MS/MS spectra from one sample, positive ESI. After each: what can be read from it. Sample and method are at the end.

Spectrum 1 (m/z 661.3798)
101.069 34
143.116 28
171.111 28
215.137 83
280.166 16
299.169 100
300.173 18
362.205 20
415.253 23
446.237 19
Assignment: Small ions: 101.069 C4H9N2O+. Retention time: 241 s.

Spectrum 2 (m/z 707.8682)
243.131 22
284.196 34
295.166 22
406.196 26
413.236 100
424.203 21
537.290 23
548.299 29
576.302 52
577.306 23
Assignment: No confident match or formula. Retention time: 243 s.

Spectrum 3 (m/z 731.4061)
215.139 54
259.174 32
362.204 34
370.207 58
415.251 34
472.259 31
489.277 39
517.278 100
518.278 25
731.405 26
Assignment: Likely formula C35H54N8O9 ([M+H]+, ion C35H55N8O9+). This scan alone may not settle the call. Estimated probability 0.74. Retention time: 244 s.
Peak assignments: m/z 731.405 C35H55N8O9+ precursor; m/z 517.278 C29H41O8+; m/z 415.251 C19H35N4O6+; m/z 259.174 C11H23N4O3+; m/z 215.139 C10H19N2O3+

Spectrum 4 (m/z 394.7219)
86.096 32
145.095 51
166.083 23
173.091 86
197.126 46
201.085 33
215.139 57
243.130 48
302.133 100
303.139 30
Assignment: Small ions: 145.095 C6H13N2O2+, 86.096 C5H12N+. Often a marker: 86.096 (leucine or isoleucine immonium); isomers are possible. Retention time: 245 s.

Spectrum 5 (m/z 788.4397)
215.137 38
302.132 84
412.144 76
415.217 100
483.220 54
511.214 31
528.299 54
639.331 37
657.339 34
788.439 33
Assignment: Likely formula C35H61N7O13 ([M+H]+, ion C35H62N7O13+). This scan alone may not settle the call. Estimated probability 0.81. Retention time: 247 s.
Peak assignments: m/z 788.439 C35H62N7O13+ precursor; m/z 657.339 C29H49N6O11+; m/z 302.132 C12H20N3O6+; m/z 215.137 C10H19N2O3+

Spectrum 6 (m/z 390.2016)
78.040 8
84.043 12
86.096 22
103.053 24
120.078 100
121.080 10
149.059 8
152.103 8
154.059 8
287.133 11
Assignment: Best ion formula, uncertain: C20H28N3O5+. Retention time: 248 s.

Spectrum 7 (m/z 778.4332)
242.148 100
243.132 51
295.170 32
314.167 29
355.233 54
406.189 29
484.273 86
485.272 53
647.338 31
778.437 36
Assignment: Best ion formula, uncertain: C37H60N7O11+. Estimated probability 0.57. Retention time: 248 s.
Peak assignments: m/z 778.437 C37H60N7O11+ precursor; m/z 355.233 C17H31N4O4+; m/z 295.170 C9H23N6O5+; m/z 242.148 C11H20N3O3+

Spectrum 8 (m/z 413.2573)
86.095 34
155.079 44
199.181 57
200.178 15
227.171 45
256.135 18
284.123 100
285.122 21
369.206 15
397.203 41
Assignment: Small ions: 86.095 C5H12N+. Often a marker: 86.095 (leucine or isoleucine immonium); isomers are possible. Retention time: 249 s.

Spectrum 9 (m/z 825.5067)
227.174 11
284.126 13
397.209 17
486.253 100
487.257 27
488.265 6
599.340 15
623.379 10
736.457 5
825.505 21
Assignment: Best ion formula, uncertain: C39H69N8O11+. Estimated probability 0.76. Retention time: 249 s.
Peak assignments: m/z 825.505 C39H69N8O11+ precursor; m/z 736.457 C36H62N7O9+; m/z 623.379 C28H55N4O11+; m/z 599.340 C31H51O11+; m/z 488.265 C16H38N7O10+; m/z 486.253 C21H36N5O8+; m/z 284.126 C17H18NO3+; m/z 227.174 C12H23N2O2+

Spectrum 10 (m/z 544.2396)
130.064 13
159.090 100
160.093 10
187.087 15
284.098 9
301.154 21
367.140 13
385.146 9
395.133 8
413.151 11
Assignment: Likely formula C26H33N5O8 ([M+H]+, ion C26H34N5O8+). Estimated probability 0.74. Retention time: 249 s.
Peak assignments: m/z 413.151 C16H23N5O8+•; m/z 395.133 C20H19N4O5+; m/z 301.154 C17H21N2O3+; m/z 284.098 C10H14N5O5+; m/z 159.090 C10H11N2+; m/z 130.064 C9H8N+

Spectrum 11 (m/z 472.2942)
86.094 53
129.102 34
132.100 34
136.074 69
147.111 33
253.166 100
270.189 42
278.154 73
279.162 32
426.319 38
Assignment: Small ions: 147.111 C6H15N2O2+, 129.102 C6H13N2O+. Retention time: 250 s.

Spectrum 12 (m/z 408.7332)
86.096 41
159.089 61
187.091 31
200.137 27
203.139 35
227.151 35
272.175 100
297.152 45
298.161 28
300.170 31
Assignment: Small ions: 86.096 C5H12N+. Often a marker: 86.096 (leucine or isoleucine immonium); isomers are possible. Retention time: 251 s.

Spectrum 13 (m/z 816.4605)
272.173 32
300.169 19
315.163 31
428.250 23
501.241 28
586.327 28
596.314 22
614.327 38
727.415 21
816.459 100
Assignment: Best ion formula, uncertain: C39H62N9O10+. Estimated probability 0.52. Retention time: 252 s.
Peak assignments: m/z 816.459 C39H62N9O10+ precursor; m/z 300.169 C17H22N3O2+; m/z 272.173 C16H22N3O+

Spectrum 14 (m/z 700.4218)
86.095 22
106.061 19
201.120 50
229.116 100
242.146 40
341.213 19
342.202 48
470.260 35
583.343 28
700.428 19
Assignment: Best ion formula, uncertain: C32H58N7O10+. Estimated probability 0.59. Retention time: 261 s.
Peak assignments: m/z 470.260 C23H38N2O8+•; m/z 242.146 C9H18N6O2+•; m/z 229.116 C10H17N2O4+

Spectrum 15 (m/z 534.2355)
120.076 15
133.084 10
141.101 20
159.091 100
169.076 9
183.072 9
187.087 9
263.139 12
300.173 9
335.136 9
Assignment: Best ion formula, uncertain: C28H32N5O6+. This scan alone may not settle the call. Estimated probability 0.75. Retention time: 262 s.
Peak assignments: m/z 335.136 C20H19N2O3+; m/z 300.173 C22H22N+; m/z 263.139 C17H17N3+•; m/z 159.091 C10H11N2+; m/z 141.101 C7H13N2O+; m/z 120.076 C3H10N3O2+
Chance of each structure for C28H31N5O6 [M+H]+: CC(NC(=O)C1CCC(=O)N1)C(=O)NC(Cc1c[nH]c2ccccc12)C(=O)NC(Cc1ccccc1)C(=O)O (in silico): 10%; not listed: 90%

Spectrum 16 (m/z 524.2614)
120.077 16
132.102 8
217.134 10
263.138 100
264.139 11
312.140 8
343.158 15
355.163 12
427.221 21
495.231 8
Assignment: Best ion formula, uncertain: C30H38NO7+. This scan alone may not settle the call. Retention time: 263 s.

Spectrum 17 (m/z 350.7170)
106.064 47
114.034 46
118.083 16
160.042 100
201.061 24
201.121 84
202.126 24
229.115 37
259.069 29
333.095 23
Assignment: Small ions: 106.064 C7H8N+. Retention time: 264 s.

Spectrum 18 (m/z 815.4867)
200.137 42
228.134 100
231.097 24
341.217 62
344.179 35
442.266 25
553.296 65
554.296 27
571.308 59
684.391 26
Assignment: Best ion formula, uncertain: C37H67N8O12+. Estimated probability 0.56. Retention time: 266 s.
Peak assignments: m/z 571.308 C29H47O11+; m/z 200.137 C9H18N3O2+

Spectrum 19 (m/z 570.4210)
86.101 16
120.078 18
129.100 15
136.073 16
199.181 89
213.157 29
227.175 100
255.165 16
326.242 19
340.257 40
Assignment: Best ion formula, uncertain: C29H56N5O6+. Estimated probability 0.59. Retention time: 267 s.
Peak assignments: m/z 340.257 C18H34N3O3+; m/z 326.242 C17H32N3O3+; m/z 255.165 C8H23N4O5+; m/z 227.175 C12H23N2O2+; m/z 136.073 C6H8N4+•
Chance of each structure for C29H55N5O6 [M+H]+: CC(C)CC(N)C(=O)NC(C(=O)NC(CC(C)C)C(=O)NC(CC(C)C)C(=O)NC(CC(C)C)C(=O)O)C(C)C: 5%; CCC(C)C(NC(=O)C(N)CC(C)C)C(=O)NC(C(=O)NC(C(=O)NC(C(=O)O)C(C)C)C(C)CC)C(C)CC (in silico): 4%; CCC(C)C(N)C(=O)NC(C(=O)NC(C(=O)NC(C(=O)NC(C(=O)O)C(C)C)C(C)CC)C(C)CC)C(C)CC: 4%; CCC(C)C(NC(=O)C(N)CC(C)C)C(=O)NC(CC(C)C)C(=O)NC(CC(C)C)C(=O)NC(C(=O)O)C(C)C (in silico): 3%; not listed: 84%

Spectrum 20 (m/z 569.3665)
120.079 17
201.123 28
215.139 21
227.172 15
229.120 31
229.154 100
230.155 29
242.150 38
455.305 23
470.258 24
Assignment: Best ion formula, uncertain: C27H49N6O7+. This scan alone may not settle the call. Estimated probability 0.78. Retention time: 276 s.
Peak assignments: m/z 470.258 C21H36N5O7+; m/z 455.305 C22H41N5O5+•; m/z 229.154 C11H21N2O3+; m/z 229.120 C15H17O2+; m/z 215.139 C10H19N2O3+; m/z 201.123 C9H17N2O3+

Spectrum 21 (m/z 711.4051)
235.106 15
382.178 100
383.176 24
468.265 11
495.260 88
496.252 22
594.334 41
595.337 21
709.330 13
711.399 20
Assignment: Best ion formula, uncertain: C37H55N6O8+. Estimated probability 0.83. Retention time: 277 s.
Peak assignments: m/z 711.399 C37H55N6O8+ precursor; m/z 595.337 C35H43N6O3+; m/z 496.252 C26H34N5O5+; m/z 495.260 C29H37NO6+•; m/z 468.265 C23H38N3O7+; m/z 383.176 C30H23+; m/z 382.178 C26H24NO2+; m/z 235.106 C12H15N2O3+

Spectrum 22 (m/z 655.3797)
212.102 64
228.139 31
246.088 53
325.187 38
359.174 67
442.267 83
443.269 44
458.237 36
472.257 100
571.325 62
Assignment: Unassigned. Retention time: 284 s.

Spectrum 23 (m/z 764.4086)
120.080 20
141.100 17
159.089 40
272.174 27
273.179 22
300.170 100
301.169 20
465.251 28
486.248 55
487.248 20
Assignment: Best ion formula, uncertain: C43H54N7O6+. Estimated probability 0.59. Retention time: 317 s.
Peak assignments: m/z 486.248 C28H32N5O3+; m/z 465.251 C31H33N2O2+; m/z 301.169 C21H21N2+; m/z 272.174 C16H22N3O+; m/z 120.080 C8H10N+
Chance of each structure for C43H53N7O6 [M+H]+: CCC(C)C(NC(=O)C(N)Cc1c[nH]c2ccccc12)C(=O)NC(Cc1c[nH]c2ccccc12)C(=O)NC(CC(C)C)C(=O)NC(Cc1ccccc1)C(=O)O (in silico): 11%; CC(C)CC(NC(=O)C(CC(C)C)NC(=O)C(Cc1c[nH]c2ccccc12)NC(=O)C(Cc1ccccc1)NC(=O)C(N)Cc1c[nH]c2ccccc12)C(=O)O: 5%; not listed: 84%

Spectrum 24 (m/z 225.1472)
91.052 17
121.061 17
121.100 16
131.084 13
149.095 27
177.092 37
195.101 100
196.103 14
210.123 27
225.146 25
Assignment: Best ion formula, uncertain: C13H21O3+. Estimated probability 0.80. Retention time: 320 s.
Peak assignments: m/z 225.146 C13H21O3+ precursor; m/z 210.123 C12H18O3+•; m/z 195.101 C11H15O3+; m/z 149.095 C10H13O+; m/z 131.084 C10H11+; m/z 121.100 C9H13+

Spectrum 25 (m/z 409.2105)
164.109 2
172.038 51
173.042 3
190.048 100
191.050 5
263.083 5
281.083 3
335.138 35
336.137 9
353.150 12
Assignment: Best ion formula, uncertain: C24H29N2O4+. This scan alone may not settle the call. Estimated probability 0.71. Retention time: 339 s.
Peak assignments: m/z 335.138 C20H19N2O3+; m/z 263.083 C21H11+; m/z 190.048 C10H8NO3+; m/z 172.038 C10H6NO2+

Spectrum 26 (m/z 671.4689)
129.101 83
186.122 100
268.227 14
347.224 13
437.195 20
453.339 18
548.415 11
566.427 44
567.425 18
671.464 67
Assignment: Likely formula C33H62N6O8 ([M+H]+, ion C33H63N6O8+). Estimated probability 0.77. Retention time: 358 s.
Peak assignments: m/z 671.464 C33H63N6O8+ precursor; m/z 186.122 C8H16N3O2+; m/z 129.101 C6H13N2O+

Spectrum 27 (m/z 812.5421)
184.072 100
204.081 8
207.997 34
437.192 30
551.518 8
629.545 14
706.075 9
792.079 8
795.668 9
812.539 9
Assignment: Likely the lipid PS 38:4 (C44H78NO10P, [M+H]+). Estimated probability 0.75. Retention time: 362 s.
Peak assignments: m/z 629.545 C41H73O4+

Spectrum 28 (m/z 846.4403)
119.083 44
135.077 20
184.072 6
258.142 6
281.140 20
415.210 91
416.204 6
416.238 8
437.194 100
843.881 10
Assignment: Tentatively Austinoneol, C=C1C2(C)CC3=C(C)C4(C=CC(=O)OC4(C)C)CCC3(C)C1(C(=O)OC)C(=O)C2O or a related isomer (C24H30O6, [2M+NH4]+). Another ion of the same compound would help confirm this. Estimated probability 0.51. Retention time: 364 s.
Peak assignments: m/z 437.194 C26H29O6+; m/z 416.204 C23H30NO6+; m/z 415.210 C24H31O6+; m/z 281.140 C18H19NO2+•

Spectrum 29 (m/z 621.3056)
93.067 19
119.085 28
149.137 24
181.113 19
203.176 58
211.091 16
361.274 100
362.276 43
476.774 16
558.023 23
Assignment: Best ion formula, uncertain: C29H50O12P+. This scan alone may not settle the call. Much of the strong signal is not assigned to this ion. Retention time: 371 s.

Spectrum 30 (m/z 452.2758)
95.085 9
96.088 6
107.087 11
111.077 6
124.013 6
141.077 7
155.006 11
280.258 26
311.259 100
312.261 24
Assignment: Best ion formula, uncertain: C21H43NO7P+. Retention time: 376 s.

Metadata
Source: Homo sapiens
Instrument: maXis
Preparation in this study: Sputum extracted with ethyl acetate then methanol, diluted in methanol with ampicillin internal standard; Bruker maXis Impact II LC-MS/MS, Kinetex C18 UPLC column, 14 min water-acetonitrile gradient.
Clinical group: cystic fibrosis
Material: sputum
Method: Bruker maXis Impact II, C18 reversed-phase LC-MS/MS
Extract: ethyl acetate and methanol
Data set: Longitudinal CF Sputum Samples
MassIVE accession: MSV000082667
